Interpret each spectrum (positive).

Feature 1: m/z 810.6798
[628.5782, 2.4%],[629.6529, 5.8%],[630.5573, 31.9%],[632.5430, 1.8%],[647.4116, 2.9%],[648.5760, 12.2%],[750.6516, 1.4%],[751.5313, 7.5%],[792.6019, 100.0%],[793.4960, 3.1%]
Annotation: Tentative composition C48H92NO8+. Some main peaks are unassigned, so the spectrum may be mixed. RT 1402 s.

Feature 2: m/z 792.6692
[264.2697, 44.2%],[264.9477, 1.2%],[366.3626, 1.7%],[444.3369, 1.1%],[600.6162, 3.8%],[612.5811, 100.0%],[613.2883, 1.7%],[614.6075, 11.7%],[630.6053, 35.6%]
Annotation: Tentative composition C48H90NO7+. A better scan would help confirm this. RT 1402 s.

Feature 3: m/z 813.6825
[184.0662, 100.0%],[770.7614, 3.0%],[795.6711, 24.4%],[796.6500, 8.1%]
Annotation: Tentative composition C47H94N2O6P+. A better scan would help confirm this. RT 1405 s.

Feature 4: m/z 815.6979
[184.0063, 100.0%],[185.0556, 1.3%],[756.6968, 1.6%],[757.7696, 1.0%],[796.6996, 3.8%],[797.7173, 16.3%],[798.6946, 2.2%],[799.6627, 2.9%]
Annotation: Tentative composition C47H96N2O6P+. RT 1408 s.

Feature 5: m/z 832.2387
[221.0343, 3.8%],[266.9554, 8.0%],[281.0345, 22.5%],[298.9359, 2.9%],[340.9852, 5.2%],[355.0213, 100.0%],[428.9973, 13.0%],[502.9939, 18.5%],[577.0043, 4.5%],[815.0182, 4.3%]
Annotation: Reads as siloxane background ion. A better scan would help confirm this. RT 1409 s.

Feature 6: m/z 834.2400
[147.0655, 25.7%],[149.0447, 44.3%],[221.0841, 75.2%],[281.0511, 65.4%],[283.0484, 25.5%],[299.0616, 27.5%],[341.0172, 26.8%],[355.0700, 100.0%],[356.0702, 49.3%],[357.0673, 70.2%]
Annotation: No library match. Formula: undetermined. Small ions: 149.0447 C5H9O5+, 147.0655 C6H11O4+. RT 1410 s.

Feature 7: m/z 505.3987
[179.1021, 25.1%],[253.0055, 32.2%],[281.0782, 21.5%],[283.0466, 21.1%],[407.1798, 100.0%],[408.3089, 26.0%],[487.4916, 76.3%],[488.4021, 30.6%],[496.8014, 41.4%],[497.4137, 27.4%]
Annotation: Tentative composition C30H53N2O4+. A better scan would help confirm this. Some main peaks are unassigned, so the spectrum may be mixed. RT 1418 s.

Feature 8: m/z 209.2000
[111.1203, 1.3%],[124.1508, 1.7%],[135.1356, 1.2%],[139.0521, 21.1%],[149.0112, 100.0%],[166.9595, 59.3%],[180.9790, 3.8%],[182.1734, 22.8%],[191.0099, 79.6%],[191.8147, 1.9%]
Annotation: Tentative composition C13H25N2+. A better scan would help confirm this. Some main peaks are unassigned, so the spectrum may be mixed. RT 1421 s.

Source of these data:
MS platform: LTQ Velos ETD
Run type: pooled QC
Method: LC-MS/MS lipidomics, positive mode
Project: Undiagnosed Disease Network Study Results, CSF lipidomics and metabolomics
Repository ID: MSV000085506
